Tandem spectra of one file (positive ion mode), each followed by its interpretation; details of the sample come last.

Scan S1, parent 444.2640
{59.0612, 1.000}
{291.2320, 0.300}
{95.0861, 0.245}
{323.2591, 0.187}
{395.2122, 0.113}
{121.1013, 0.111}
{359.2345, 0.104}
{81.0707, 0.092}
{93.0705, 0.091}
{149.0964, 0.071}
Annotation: Low-mass fragments fit 121.1013 C9H13+, 95.0861 C7H11+, 93.0705 C7H9+, 81.0707 C6H9+, 59.0612 C2H7N2+. No confident formula. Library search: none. It comes off at 4.9 min.

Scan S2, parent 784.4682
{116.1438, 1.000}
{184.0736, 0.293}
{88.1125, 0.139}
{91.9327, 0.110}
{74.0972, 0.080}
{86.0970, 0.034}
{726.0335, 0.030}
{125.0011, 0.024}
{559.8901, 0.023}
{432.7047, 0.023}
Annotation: Low-mass fragments fit 116.1438 C7H18N+, 88.1125 C5H14N+, 74.0972 C4H12N+. No confident formula. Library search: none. It comes off at 4.9 min.

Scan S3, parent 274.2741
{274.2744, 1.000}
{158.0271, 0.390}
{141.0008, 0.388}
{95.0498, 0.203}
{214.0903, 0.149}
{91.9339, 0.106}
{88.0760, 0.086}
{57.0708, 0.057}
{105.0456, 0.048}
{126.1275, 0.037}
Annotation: The ion is C16H36NO2+. It comes off at 5.0 min.

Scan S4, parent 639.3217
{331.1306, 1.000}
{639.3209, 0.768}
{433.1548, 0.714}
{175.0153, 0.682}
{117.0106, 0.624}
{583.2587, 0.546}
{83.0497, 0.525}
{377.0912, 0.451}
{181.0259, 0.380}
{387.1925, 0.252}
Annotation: Neutral losses: C4H8 to 583.2587. No confident formula. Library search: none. It comes off at 5.0 min.

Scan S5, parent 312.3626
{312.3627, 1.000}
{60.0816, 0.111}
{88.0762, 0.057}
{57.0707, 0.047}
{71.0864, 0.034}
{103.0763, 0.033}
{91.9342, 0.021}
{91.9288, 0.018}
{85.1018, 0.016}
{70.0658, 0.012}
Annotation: Best ion formula, uncertain: C21H46N+. Class: Organonitrogen compounds. It comes off at 5.0 min.
Chance of each structure: 0.29 trimethyl(octadecyl)azanium, CCCCCCCCCCCCCCCCCC[N+](C)(C)C as [M]+; 0.03 N-ethyl-N-methyloctadecan-1-amine, CCCCCCCCCCCCCCCCCCN(C)CC as [M+H]+; 0.68 something else
Annotated peaks: 312.3627 precursor; 85.1018 C6H13+; 71.0864 C5H11+; 60.0816 C3H10N+; 57.0707 C4H9+

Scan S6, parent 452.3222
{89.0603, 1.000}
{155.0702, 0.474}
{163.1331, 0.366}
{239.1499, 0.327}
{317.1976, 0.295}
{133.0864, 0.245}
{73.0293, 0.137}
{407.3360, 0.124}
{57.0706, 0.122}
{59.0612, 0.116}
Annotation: Best ion formula, uncertain: C22H46NO8+. It comes off at 5.0 min.
Annotated peaks: 239.1499 C10H23O6+; 163.1331 C8H19O3+; 155.0702 C8H11O3+; 133.0864 C6H13O3+; 89.0603 C4H9O2+; 73.0293 C3H5O2+; 57.0706 C4H9+

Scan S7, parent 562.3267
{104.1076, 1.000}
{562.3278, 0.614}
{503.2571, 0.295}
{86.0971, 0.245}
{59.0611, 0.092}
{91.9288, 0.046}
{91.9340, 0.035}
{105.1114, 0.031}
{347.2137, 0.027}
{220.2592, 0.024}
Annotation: A weak lead: LPC 18:0, C26H54NO7P, [M+K]+. It comes off at 5.0 min.
Annotated peaks: 562.3278 precursor; 503.2571 C23H45KO7P+ loss of C3H9N; 104.1076 C5H14NO+; 86.0971 C5H12N+

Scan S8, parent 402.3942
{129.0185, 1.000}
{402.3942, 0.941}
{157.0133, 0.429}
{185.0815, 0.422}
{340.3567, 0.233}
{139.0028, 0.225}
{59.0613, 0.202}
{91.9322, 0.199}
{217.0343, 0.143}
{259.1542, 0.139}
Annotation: Low-mass fragments fit 59.0613 C2H7N2+. No confident formula. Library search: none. It comes off at 5.0 min.

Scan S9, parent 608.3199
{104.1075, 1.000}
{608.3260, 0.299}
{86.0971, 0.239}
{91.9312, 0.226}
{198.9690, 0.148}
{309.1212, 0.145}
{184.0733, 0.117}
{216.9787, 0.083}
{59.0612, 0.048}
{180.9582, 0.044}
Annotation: Best ion formula, uncertain: C28H51NO11P+. It comes off at 5.0 min.
Chance of each structure for C28H50NO11P [M+H]+: 0.25 2-(prostaglandin G2)-glycero-3-phosphocholine, CCCCCC(C=CC1C2CC(OO2)C1CC=CCCCC(=O)OC(CO)COP(=O)([O-])OCC[N+](C)(C)C)OO; 0.06 CCCCCC(O)C=CC1C(O)CC(O)C1CC=CCC(=O)OC(COC(C)=O)COP(=O)([O-])OCC[N+](C)(C)C; 0.05 CCCCCC(O)C=CC1C(O)CC(O)C1CC=CCC(=O)OCC(COP(=O)([O-])OCC[N+](C)(C)C)OC(C)=O; 0.64 something else
Annotated peaks: 608.3260 precursor; 104.1075 C5H14NO+; 86.0971 C5H12N+

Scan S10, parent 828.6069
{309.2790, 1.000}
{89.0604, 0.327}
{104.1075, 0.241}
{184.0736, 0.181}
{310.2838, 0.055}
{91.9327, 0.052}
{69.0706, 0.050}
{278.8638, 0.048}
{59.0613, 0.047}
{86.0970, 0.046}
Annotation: The ion is C42H86NO14+. This scan alone may not settle the call. It comes off at 5.0 min.
Annotated peaks: 309.2790 C20H37O2+; 89.0604 C4H9O2+; 69.0706 C5H9+

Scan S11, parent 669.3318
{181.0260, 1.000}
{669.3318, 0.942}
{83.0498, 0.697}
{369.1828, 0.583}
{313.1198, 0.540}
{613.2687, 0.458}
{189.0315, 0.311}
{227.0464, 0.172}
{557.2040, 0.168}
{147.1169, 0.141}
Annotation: C34H55O9P2+; most likely C34H54O9P2 as [M+H]+. No structure assigned. It comes off at 5.0 min.
Chance of each structure for C34H54O9P2 [M+H]+: 0.19 COP(=O)(OCC1(CO)COP(=O)(Oc2ccc(C(C)(C)C)cc2C(C)(C)C)OC1)Oc1ccc(C(C)(C)C)cc1C(C)(C)C (in silico); 0.81 something else
Annotated peaks: 669.3318 precursor; 613.2687 C30H47O9P2+ loss of C4H8; 369.1828 C19H30O5P+; 313.1198 C15H22O5P+; 227.0464 C10H12O4P+; 189.0315 C7H10O4P+; 181.0260 C5H10O5P+; 147.1169 C11H15+; 83.0498 C5H7O+

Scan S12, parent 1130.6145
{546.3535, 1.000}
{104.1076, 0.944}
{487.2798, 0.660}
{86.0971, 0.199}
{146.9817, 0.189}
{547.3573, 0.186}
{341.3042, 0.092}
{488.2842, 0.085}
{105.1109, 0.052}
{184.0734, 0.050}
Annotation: Low-mass fragments fit 104.1076 C5H14NO+, 86.0971 C5H12N+. No confident formula. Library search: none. It comes off at 5.0 min.

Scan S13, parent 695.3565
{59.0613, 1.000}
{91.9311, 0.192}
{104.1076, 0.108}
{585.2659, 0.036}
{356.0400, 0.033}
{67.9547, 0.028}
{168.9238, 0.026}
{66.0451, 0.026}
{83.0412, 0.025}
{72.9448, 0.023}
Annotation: Best ion formula, uncertain: C35H57N2O8P2+. Another ion of the same compound would help confirm this. It comes off at 5.0 min.
Annotated peaks: 104.1076 C5H14NO+; 59.0613 C2H7N2+

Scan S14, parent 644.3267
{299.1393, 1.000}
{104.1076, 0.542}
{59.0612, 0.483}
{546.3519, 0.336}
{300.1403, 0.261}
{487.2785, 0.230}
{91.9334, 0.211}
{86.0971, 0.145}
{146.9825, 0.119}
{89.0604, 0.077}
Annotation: Neutral losses: H3PO4 to 546.3519. Low-mass fragments fit 104.1076 C5H14NO+, 89.0604 C4H9O2+, 86.0971 C5H12N+, 59.0612 C2H7N2+. No confident formula. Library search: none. It comes off at 5.0 min.

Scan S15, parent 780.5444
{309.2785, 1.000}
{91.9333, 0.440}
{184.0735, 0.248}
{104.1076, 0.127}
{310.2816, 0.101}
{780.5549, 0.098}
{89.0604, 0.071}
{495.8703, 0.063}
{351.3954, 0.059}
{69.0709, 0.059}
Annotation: Best ion formula, uncertain: C40H78NO13+. It comes off at 5.0 min.
Chance of each structure for C40H74O13 [M+NH4]+: 0.16 CCCCCCCCC=CCCCCCCCC(=O)OCCOCCOCCOCCOCCOCCOCCOCCOC(=O)CCCCC(=O)O (in silico); 0.84 something else
Annotated peaks: 780.5549 precursor; 309.2785 C20H37O2+; 89.0604 C4H9O2+; 69.0709 C5H9+

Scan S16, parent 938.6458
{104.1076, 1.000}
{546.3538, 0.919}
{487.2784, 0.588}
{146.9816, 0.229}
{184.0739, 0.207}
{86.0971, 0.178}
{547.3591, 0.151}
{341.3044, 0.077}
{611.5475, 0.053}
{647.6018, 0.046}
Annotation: Low-mass fragments fit 104.1076 C5H14NO+, 86.0971 C5H12N+. No confident formula. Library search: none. It comes off at 5.0 min.

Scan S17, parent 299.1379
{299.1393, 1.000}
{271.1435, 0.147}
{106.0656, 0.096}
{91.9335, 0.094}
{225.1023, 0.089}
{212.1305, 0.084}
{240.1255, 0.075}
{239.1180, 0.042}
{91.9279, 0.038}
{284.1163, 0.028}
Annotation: Neutral losses: CO to 271.1435, C2H4O2 to 239.1180. Low-mass fragments fit 106.0656 C7H8N+. No confident formula. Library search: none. It comes off at 5.0 min.

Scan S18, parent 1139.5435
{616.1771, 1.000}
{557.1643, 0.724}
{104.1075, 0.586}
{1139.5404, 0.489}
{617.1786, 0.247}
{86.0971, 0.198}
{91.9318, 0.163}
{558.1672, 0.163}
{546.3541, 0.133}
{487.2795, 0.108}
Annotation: Low-mass fragments fit 104.1075 C5H14NO+, 86.0971 C5H12N+. No confident formula. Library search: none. It comes off at 5.1 min.

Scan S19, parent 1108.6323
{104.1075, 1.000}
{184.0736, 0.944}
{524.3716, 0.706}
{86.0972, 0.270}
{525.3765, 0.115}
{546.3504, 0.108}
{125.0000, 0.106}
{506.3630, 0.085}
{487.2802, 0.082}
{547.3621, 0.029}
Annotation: Low-mass fragments fit 104.1075 C5H14NO+, 86.0972 C5H12N+. No confident formula. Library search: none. It comes off at 5.1 min.

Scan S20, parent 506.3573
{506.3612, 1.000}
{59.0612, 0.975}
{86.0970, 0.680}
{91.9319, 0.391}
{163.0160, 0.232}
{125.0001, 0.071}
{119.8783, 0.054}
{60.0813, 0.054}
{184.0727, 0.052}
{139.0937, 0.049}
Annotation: Low-mass fragments fit 86.0970 C5H12N+, 60.0813 C3H10N+, 59.0612 C2H7N2+. No confident formula. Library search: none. It comes off at 5.1 min.

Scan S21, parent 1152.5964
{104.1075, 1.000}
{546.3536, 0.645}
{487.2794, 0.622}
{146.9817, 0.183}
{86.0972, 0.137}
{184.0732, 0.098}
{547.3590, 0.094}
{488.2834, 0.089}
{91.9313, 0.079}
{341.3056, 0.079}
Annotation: Low-mass fragments fit 104.1075 C5H14NO+, 86.0972 C5H12N+. No confident formula. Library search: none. It comes off at 5.1 min.

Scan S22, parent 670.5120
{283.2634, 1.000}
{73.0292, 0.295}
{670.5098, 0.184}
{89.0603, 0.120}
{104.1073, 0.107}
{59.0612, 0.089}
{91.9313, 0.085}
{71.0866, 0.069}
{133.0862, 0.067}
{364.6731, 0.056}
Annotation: [M+NH4]+ of C34H68O11; a weak lead is CCCCCCCCCCCCCCCC(=O)OCCOCCOCCOCCOCCOCCOCCOCCOCCO or something close to it. Class: Fatty Acyls. It comes off at 5.1 min.
Chance of each structure for C34H68O11 [M+NH4]+: 0.52 CCCCCCCCCCCCCCCC(=O)OCCOCCOCCOCCOCCOCCOCCOCCOCCO; 0.48 something else
Annotated peaks: 670.5098 precursor; 283.2634 C18H35O2+; 133.0862 C6H13O3+; 89.0603 C4H9O2+; 73.0292 C3H5O2+; 71.0866 C5H11+

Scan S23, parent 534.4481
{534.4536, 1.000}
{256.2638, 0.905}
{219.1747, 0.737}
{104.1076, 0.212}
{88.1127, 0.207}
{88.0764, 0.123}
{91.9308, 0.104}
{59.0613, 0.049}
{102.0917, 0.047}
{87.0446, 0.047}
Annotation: Low-mass fragments fit 104.1076 C5H14NO+, 88.1127 C5H14N+, 88.0764 C4H10NO+, 87.0446 C4H7O2+, 59.0613 C2H7N2+. Formula candidates: C33H60NO4+ (score 0.25, explains 68%). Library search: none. It comes off at 5.1 min.

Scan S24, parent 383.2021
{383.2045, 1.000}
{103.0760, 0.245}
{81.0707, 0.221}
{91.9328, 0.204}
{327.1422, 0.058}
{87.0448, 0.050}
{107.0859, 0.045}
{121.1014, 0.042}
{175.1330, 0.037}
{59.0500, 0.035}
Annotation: [M+Na]+ of C18H32O7; best candidate, uncertain: Tributyl citrate, CCCCOC(=O)CC(O)(CC(=O)OCCCC)C(=O)OCCCC. Another ion of the same compound would help confirm this. It comes off at 5.1 min.
Annotated peaks: 383.2045 precursor; 327.1422 C14H24NaO7+ loss of C4H8; 175.1330 C9H19O3+; 121.1014 C9H13+; 107.0859 C8H11+; 103.0760 C5H11O2+; 87.0448 C4H7O2+; 81.0707 C6H9+; 59.0500 C3H7O+

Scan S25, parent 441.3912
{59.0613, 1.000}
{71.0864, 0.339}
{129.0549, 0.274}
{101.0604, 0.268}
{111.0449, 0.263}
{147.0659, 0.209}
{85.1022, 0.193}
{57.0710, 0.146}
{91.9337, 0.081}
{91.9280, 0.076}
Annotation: C27H53O4+; most likely C27H52O4 as [M+H]+. No structure assigned. Class: Fatty Acyls. It comes off at 5.1 min.
Chance of each structure for C27H52O4 [M+H]+: 0.14 CCCCCCCCCCCCCOC(=O)CCCCC(=O)OCCCCCCCC (in silico); 0.86 something else
Annotated peaks: 147.0659 C6H11O4+; 129.0549 C6H9O3+; 111.0449 C6H7O2+; 101.0604 C5H9O2+; 85.1022 C6H13+; 71.0864 C5H11+; 57.0710 C4H9+

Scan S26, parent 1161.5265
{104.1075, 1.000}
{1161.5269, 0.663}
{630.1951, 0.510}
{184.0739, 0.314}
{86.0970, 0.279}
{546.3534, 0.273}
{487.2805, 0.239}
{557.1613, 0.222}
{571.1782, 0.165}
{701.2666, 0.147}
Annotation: Low-mass fragments fit 104.1075 C5H14NO+, 86.0970 C5H12N+. No confident formula. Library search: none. It comes off at 5.1 min.

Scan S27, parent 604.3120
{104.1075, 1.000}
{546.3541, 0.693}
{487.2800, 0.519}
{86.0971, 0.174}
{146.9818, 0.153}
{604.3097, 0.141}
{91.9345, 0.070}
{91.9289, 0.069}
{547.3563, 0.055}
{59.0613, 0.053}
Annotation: Low-mass fragments fit 104.1075 C5H14NO+, 86.0971 C5H12N+, 59.0613 C2H7N2+. No confident formula. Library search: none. It comes off at 5.1 min.

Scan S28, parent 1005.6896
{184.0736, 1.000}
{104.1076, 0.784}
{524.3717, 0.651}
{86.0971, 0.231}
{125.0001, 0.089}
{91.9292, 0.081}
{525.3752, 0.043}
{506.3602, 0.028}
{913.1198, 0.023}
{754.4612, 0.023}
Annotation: Low-mass fragments fit 104.1076 C5H14NO+, 86.0971 C5H12N+. No confident formula. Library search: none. It comes off at 5.2 min.

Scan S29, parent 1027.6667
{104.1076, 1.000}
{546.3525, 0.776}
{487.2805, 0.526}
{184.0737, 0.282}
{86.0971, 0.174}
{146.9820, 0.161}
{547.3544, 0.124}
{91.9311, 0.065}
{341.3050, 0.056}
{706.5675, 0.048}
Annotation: Low-mass fragments fit 104.1076 C5H14NO+, 86.0971 C5H12N+. No confident formula. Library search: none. It comes off at 5.2 min.

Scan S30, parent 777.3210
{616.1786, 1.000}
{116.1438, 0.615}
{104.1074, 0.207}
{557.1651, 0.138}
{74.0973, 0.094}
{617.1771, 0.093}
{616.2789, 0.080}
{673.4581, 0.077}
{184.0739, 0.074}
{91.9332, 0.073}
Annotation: Low-mass fragments fit 116.1438 C7H18N+, 104.1074 C5H14NO+, 74.0973 C4H12N+. No confident formula. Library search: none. It comes off at 5.2 min.

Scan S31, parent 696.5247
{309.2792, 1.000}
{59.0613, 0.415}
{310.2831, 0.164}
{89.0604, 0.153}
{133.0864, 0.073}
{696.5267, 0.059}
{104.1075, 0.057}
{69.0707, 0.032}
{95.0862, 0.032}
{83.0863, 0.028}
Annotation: [M+NH4]+ of C36H70O11; a weak lead is CCCCCCCCC=CCCCCCCCC(=O)OCCOCCOCCOCCOCCOCCOCCOCCOCCO or something close to it. Class: Fatty Acyls. It comes off at 5.2 min.
Chance of each structure for C36H70O11 [M+NH4]+: 0.57 CCCCCCCCC=CCCCCCCCC(=O)OCCOCCOCCOCCOCCOCCOCCOCCOCCO; 0.43 something else
Annotated peaks: 696.5267 precursor; 309.2792 C20H37O2+; 133.0864 C6H13O3+; 89.0604 C4H9O2+

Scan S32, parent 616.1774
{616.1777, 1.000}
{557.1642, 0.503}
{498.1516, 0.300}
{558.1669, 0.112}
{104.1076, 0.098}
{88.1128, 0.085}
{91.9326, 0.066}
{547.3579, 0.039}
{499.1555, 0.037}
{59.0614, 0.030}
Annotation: Low-mass fragments fit 104.1076 C5H14NO+, 88.1128 C5H14N+, 59.0614 C2H7N2+. No confident formula. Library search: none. It comes off at 5.2 min.

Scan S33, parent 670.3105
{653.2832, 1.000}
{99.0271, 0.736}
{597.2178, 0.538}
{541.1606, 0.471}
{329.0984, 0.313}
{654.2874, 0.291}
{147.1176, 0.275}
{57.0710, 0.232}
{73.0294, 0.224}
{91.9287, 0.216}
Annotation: Low-mass fragments fit 147.1176 C11H15+, 73.0294 C3H5O2+, 57.0710 C4H9+. No confident formula. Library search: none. It comes off at 5.2 min.

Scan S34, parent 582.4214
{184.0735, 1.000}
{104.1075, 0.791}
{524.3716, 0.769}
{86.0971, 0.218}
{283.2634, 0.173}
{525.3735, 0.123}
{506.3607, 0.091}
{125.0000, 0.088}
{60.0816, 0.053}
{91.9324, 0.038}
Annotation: Low-mass fragments fit 104.1075 C5H14NO+, 86.0971 C5H12N+, 60.0816 C3H10N+. No confident formula. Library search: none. It comes off at 5.3 min.

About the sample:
Organism: Homo sapiens
Instrument: Q-Exactive
Preparation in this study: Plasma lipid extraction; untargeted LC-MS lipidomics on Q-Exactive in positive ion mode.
Method: positive mode LC-MS, Q-Exactive
Clinical group: early-stage lung cancer
Material: plasma
Dataset: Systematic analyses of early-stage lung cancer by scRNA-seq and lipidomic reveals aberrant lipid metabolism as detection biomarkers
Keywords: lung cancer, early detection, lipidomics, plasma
